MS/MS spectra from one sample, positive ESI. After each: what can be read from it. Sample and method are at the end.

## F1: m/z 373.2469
strong (>30%): 86.097 [C5H12N+]
medium (5-30%): 70.066 [C4H8N+] 72.081 [C4H10N+] 84.045 [C4H6NO+] 84.081 [C5H10N+] 102.055 [C4H8NO2+] 120.081 [C8H10N+] 132.102 [C6H14NO2+] 197.128 [C10H17N2O2+] 215.139 [C10H19N2O3+] 242.149 [C11H20N3O3+] 243.133 [C11H19N2O4+]
weak (<5%): 56.050 60.045 69.070 83.061 87.100 101.071 110.072 [C5H8N3+] 116.071 129.066 129.102 [C6H13N2O+] 130.087 131.118 141.066 143.118 152.107 157.133 159.091 171.112 196.145 225.123 244.136 245.187 261.144 355.234
Assignment: Tentatively Gln-Leu-Ile, CCC(C)C(NC(=O)C(CC(C)C)NC(=O)C(N)CCC(N)=O)C(=O)O or a related isomer (C17H32N4O5, [M+H]+). Likely class: Carboxylic acids and derivatives. (p = 0.51). tR 138 s.

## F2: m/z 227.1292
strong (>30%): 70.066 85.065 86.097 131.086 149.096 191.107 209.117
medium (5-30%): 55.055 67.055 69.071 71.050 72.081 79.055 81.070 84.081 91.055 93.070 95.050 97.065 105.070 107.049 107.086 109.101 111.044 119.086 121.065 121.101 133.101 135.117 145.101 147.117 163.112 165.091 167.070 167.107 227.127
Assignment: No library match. Formula: undetermined. Neutral losses: C6H10O4 to 81.070. By mass alone: 147.117 C11H15+, 135.117 C10H15+, 133.101 C10H13+, 121.101 C9H13+, 119.086 C9H11+, 109.101 C8H13+, 107.086 C8H11+, 105.070 C8H9+, 97.065 C6H9O+, 95.050 C6H7O+, 93.070 C7H9+, 91.055 C7H7+, 86.097 C5H12N+, 85.065 C5H9O+, 81.070 C6H9+, 79.055 C6H7+, 72.081 C4H10N+, 71.050 C4H7O+, 70.066 C4H8N+, 69.071 C5H9+, 67.055 C5H7+, 55.055 C4H7+. Often a marker: 86.097 (leucine or isoleucine immonium), 70.066 (proline immonium); isomers are possible. tR 138 s.

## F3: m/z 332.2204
strong (>30%): 86.097 [C5H12N+] 173.128 [C8H17N2O2+] 201.123 [C9H17N2O3+]
medium (5-30%): 60.045 [C2H6NO+] 70.066 [C4H8N+] 72.081 [C4H10N+] 84.081 [C5H10N+] 87.056 [C3H7N2O+] 87.100 120.081 [C8H10N+] 128.107 [C7H14NO+] 132.102 [C6H14NO2+] 174.132
weak (<5%): 55.055 56.050 69.070 70.029 74.061 81.070 84.045 85.029 91.055 102.055 110.071 116.071 123.044 129.102 132.011 137.046 171.149 175.119 202.127 219.134 245.185 272.171
Assignment: Tentatively Ser-Ile-Leu, CCC(C)C(NC(=O)C(N)CO)C(=O)NC(CC(C)C)C(=O)O or a related isomer (C15H29N3O5, [M+H]+). Likely class: Carboxylic acids and derivatives. (p = 0.51). tR 139 s.
Possible structures for C15H29N3O5 [M+H]+ (probability): Ser-Ile-Ile, CCC(C)C(NC(=O)C(NC(=O)C(N)CO)C(C)CC)C(=O)O 16%; Ser-Ile-Leu, CCC(C)C(NC(=O)C(N)CO)C(=O)NC(CC(C)C)C(=O)O 10%; Ser-Leu-Leu, CC(C)CC(NC(=O)C(CC(C)C)NC(=O)C(N)CO)C(=O)O 4%; Ser-Leu-Ile, CCC(C)C(NC(=O)C(CC(C)C)NC(=O)C(N)CO)C(=O)O 4%; other 66%

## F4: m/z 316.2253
strong (>30%): 86.097 [C5H12N+] 157.133 [C8H17N2O+]
medium (5-30%): 70.066 [C4H8N+] 72.081 [C4H10N+] 81.070 [C6H9+] 84.081 [C5H10N+] 99.081 [C6H11O+] 120.081 [C8H10N+] 132.102 [C6H14NO2+] 185.128 [C9H17N2O2+] 188.070 205.097
weak (<5%): 56.050 67.055 69.070 79.055 84.045 85.029 87.100 93.070 109.101 110.071 116.071 129.102 130.065 130.086 132.011 139.112 146.060 158.137 159.092 186.132 201.124 203.139 225.076 245.185
Assignment: Tentatively Ala-Leu-Ile, CCC(C)C(NC(=O)C(CC(C)C)NC(=O)C(C)N)C(=O)O or a related isomer (C15H29N3O4, [M+H]+). (p = 0.51). tR 139 s.

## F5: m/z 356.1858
strong (>30%): 70.066 [C4H8N+] 84.081 [C5H10N+] 86.097 [C5H12N+] 104.107 [C5H14NO+] 184.073 [C5H15NO4P+]
medium (5-30%): 56.050 [C3H6N+] 60.081 [C3H10N+] 71.086 [C5H11+] 72.081 [C4H10N+] 84.045 [C4H6NO+] 110.071 116.071 [C5H10NO2+] 120.081 [C8H10N+] 125.000 [C2H6O4P+] 129.102 132.102 [C6H14NO2+] 173.117 [C9H17O3+] 338.171 356.183 [precursor]
weak (<5%): 55.055 [C4H7+] 61.011 67.055 69.070 [C5H9+] 71.074 74.061 81.070 83.061 87.100 98.060 99.081 [C6H11O+] 102.055 105.111 130.086 [C6H12NO2+] 136.076 185.077 354.198
Assignment: A weak lead: LPC 6:0, C14H30NO7P, [M+H]+. A better scan would help confirm this. (p = 0.54). tR 139 s.

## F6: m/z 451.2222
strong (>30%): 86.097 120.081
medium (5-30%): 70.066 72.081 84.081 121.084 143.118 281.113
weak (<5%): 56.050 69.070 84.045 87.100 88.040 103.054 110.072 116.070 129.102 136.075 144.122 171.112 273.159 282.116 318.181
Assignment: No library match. Formula: undetermined. By mass alone: 120.081 C8H10N+, 86.097 C5H12N+, 84.081 C5H10N+, 72.081 C4H10N+, 70.066 C4H8N+. Often a marker: 120.081 (phenylalanine immonium), 70.066 (proline immonium); isomers are possible. tR 140 s.

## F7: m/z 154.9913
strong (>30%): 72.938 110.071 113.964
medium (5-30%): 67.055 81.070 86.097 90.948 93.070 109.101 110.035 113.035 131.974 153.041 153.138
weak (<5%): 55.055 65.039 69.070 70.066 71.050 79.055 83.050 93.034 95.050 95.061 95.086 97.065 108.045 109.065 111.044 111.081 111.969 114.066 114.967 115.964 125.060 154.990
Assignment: Probably not a sample metabolite as such: iron adduct ion, FeC4H7N2O+. (p = 0.94). tR 140 s.

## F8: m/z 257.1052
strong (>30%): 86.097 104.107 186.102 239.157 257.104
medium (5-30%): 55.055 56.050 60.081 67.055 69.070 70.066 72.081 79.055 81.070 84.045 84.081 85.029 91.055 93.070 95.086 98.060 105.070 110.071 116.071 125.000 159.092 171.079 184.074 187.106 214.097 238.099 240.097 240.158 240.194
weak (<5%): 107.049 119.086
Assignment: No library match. Formula: undetermined. By mass alone: 119.086 C9H11+, 116.071 C5H10NO2+, 110.071 C5H8N3+, 105.070 C8H9+, 104.107 C5H14NO+, 95.086 C7H11+, 93.070 C7H9+, 91.055 C7H7+, 86.097 C5H12N+, 85.029 C4H5O2+, 84.081 C5H10N+, 84.045 C4H6NO+, 81.070 C6H9+, 79.055 C6H7+, 72.081 C4H10N+, 70.066 C4H8N+, 69.070 C5H9+, 67.055 C5H7+, 60.081 C3H10N+, 56.050 C3H6N+, 55.055 C4H7+. Often a marker: 104.107 (choline), 85.029 (the acylcarnitine marker), 84.081 (lysine or pipecolate immonium); isomers are possible. tR 141 s.

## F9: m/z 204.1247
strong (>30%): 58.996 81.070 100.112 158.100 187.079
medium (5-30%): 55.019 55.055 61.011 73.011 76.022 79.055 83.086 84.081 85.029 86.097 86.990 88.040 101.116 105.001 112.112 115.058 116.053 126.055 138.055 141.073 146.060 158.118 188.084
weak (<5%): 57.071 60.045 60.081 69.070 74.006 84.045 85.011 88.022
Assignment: Best ion formula, uncertain: C9H18NO4+. tR 141 s.

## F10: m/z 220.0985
strong (>30%): 105.070 [C8H9+] 174.091 [C11H12NO+ (loss of CH2O2)] 220.096 [precursor]
medium (5-30%): 56.050 [C3H6N+] 68.050 [C4H6N+] 72.045 [C3H6NO+] 79.055 [C6H7+] 84.081 [C5H10N+] 91.055 [C7H7+] 103.055 [C8H7+] 104.053 106.073 107.049 [C7H7O+] 117.070 [C9H9+] 120.081 [C8H10N+] 129.070 [C10H9+ (loss of C2H5NO3)] 130.065 [C9H8N+ (loss of C3H6O3)] 131.049 [C9H7O+ (loss of C3H7NO2)] 144.080 [C10H10N+ (loss of C2H4O3)] 146.096 [C10H12N+ (loss of C2H2O3)] 150.058 156.081 [C11H10N+ (loss of CH2O2 + H2O)] 161.060 [C10H9O2+ (loss of C2H5NO)] 162.055 [C9H8NO2+ (loss of C3H6O)] 175.095 177.091 [C11H13O2+ (loss of HNCO)]
weak (<5%): 55.055 72.081 [C4H10N+] 81.070 93.070 95.086 119.085 131.085 133.032 176.070 190.049
Assignment: Best ion formula, uncertain: C12H14NO3+. (p = 0.84). tR 142 s.

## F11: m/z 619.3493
strong (>30%): 70.066 [C4H8N+] 86.097 [C5H12N+]
medium (5-30%): 56.050 [C3H6N+] 72.081 [C4H10N+] 84.045 [C4H6NO+] 84.081 [C5H10N+] 102.055 [C4H8NO2+] 110.071 [C5H8N3+] 120.081 [C8H10N+] 129.102 [C6H13N2O+] 167.081 [C8H11N2O2+] 185.092 [C8H13N2O3+] 619.345 [precursor]
weak (<5%): 55.055 60.045 69.070 71.069 74.061 87.056 87.100 98.060 104.053 116.071 [C5H10NO2+] 127.087 136.076 155.081 157.097 [C7H13N2O2+] 159.092 173.128 201.123 217.133 [C13H17N2O+] 229.154 245.128 314.149 427.233 445.244
Assignment: Best ion formula, uncertain: C30H47N6O8+. (p = 0.75). tR 142 s.

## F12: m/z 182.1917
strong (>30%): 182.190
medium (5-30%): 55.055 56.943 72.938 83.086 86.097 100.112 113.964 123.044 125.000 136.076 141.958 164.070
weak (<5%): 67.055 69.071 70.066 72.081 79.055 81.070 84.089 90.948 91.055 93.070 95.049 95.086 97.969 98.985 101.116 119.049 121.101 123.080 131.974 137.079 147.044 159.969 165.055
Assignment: Best ion formula, uncertain: C12H24N+. tR 142 s.

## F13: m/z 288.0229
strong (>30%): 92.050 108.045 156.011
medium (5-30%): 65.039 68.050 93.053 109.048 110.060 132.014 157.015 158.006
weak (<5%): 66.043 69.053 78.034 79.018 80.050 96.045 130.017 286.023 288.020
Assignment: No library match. Formula: undetermined. By mass alone: 68.050 C4H6N+, 65.039 C5H5+. tR 143 s.

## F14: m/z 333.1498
strong (>30%): 70.066 [C4H8N+] 72.081 [C4H10N+] 84.081 [C5H10N+] 86.097 [C5H12N+] 110.071 120.081 [C8H10N+] 137.046 173.129 [C8H17N2O2+] 333.148 [precursor]
medium (5-30%): 55.055 [C4H7+] 56.050 [C3H6N+] 60.045 [C2H6NO+] 67.055 [C5H7+] 69.071 [C5H9+] 79.055 [C6H7+] 81.034 [C5H5O+] 81.070 [C6H9+] 84.045 [C4H6NO+] 85.029 [C4H5O2+] 86.006 [C3H4NS+] 91.055 [C7H7+] 93.070 [C7H9+] 95.086 [C7H11+] 105.070 [C8H9+] 107.086 [C8H11+] 109.101 [C8H13+] 116.016 [C4H6NOS+] 119.086 [C9H11+] 121.065 [C8H9O+] 123.044 [C7H7O2+] 129.102 [C6H13N2O+] 132.011 [C4H6NO2S+] 133.101 [C10H13+] 137.096 [C9H13O+] 201.123 [C9H17N2O3+] 212.110 [C11H18NOS+]
Assignment: Best ion formula, uncertain: C14H25N2O5S+. A better scan would help confirm this. (p = 0.60). tR 143 s.

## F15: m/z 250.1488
strong (>30%): 59.050 [C3H7O+] 69.070 [C5H9+] 137.046 161.099 [C8H17OS+ (loss of C3H7NO2)] 233.120 [C11H21O3S+ (loss of NH3)]
medium (5-30%): 55.055 [C4H7+] 57.034 [C3H5O+] 57.071 [C4H9+] 62.991 [CH3OS+] 67.055 [C5H7+] 70.066 [C4H8N+] 79.055 [C6H7+] 81.070 [C6H9+] 83.086 [C6H11+] 84.081 [C5H10N+] 86.097 [C5H12N+] 87.027 [C4H7S+] 88.040 [C3H6NO2+] 91.055 [C7H7+] 93.070 [C7H9+] 95.086 [C7H11+] 105.070 [C8H9+] 107.086 [C8H11+] 109.102 [C8H13+] 111.117 [C8H15+] 120.081 [C8H10N+] 122.027 [C3H8NO2S+] 124.023 127.112 [C8H15O+] 128.115 131.085 [C10H11+] 159.083 [C8H15OS+ (loss of C3H9NO2)] 160.087 177.090 232.136 [C11H22NO2S+ (loss of H2O)] 250.147 [precursor]
Assignment: C11H24NO3S+; most likely C11H23NO3S as [M+H]+. No structure assigned. Likely class: Carboxylic acids and derivatives. (p = 0.89). tR 143 s.
Possible structures for C11H23NO3S [M+H]+ (probability): 2-amino-3-(8-hydroxyoctylsulfanyl)propanoic acid, NC(CSCCCCCCCCO)C(=O)O 12%; CCCCCC(O)CCSCC(N)C(=O)O (in silico) 5%; CCCCCCC(O)CSCC(N)C(=O)O (in silico) 3%; other 80%

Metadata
Acquired on: Q Exactive Plus
Preparation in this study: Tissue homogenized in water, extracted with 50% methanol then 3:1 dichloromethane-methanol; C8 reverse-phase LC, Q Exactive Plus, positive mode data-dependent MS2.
Run type: pooled QC
Method: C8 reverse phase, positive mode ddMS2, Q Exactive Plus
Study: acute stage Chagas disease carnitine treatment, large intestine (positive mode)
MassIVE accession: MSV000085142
